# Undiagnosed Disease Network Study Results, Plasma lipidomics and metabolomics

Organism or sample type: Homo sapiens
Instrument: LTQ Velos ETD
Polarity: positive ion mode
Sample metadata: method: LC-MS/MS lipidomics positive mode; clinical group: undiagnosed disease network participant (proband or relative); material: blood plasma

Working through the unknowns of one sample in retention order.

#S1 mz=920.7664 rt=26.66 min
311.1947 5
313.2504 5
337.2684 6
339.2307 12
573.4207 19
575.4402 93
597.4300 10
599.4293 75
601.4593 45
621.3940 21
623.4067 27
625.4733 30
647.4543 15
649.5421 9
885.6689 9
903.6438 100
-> Ion formula probably C59H102NO6+. Some main peaks are unassigned, so the spectrum may be mixed.

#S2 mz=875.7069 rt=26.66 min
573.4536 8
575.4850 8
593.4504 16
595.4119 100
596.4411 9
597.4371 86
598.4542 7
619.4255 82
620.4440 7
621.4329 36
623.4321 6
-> Composition C55H96NaO6+; not identified further. This scan alone may not settle the call.

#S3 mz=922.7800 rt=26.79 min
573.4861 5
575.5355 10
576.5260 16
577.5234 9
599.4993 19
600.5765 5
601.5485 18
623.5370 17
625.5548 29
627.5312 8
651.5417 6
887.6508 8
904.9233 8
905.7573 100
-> Ion formula probably C59H104NO6+.

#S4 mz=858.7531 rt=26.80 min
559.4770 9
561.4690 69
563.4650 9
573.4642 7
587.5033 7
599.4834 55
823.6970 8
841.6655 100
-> Ion formula probably C54H100NO6+. Some main peaks are unassigned, so the spectrum may be mixed.

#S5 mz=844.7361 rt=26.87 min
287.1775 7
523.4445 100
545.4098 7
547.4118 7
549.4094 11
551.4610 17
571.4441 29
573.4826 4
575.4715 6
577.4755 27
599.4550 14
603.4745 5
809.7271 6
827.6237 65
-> Ion formula probably C53H98NO6+. Some main peaks are unassigned, so the spectrum may be mixed.

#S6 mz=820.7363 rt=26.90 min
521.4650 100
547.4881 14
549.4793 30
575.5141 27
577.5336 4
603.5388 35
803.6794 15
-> Ion formula probably C51H98NO6+. This scan alone may not settle the call.

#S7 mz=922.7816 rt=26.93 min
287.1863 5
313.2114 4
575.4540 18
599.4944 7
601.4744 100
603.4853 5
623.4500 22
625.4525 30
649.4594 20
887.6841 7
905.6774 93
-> Ion formula probably C59H104NO6+.

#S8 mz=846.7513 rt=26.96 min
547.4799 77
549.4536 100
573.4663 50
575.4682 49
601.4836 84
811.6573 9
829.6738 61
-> Ion formula probably C53H100NO6+. This scan alone may not settle the call.
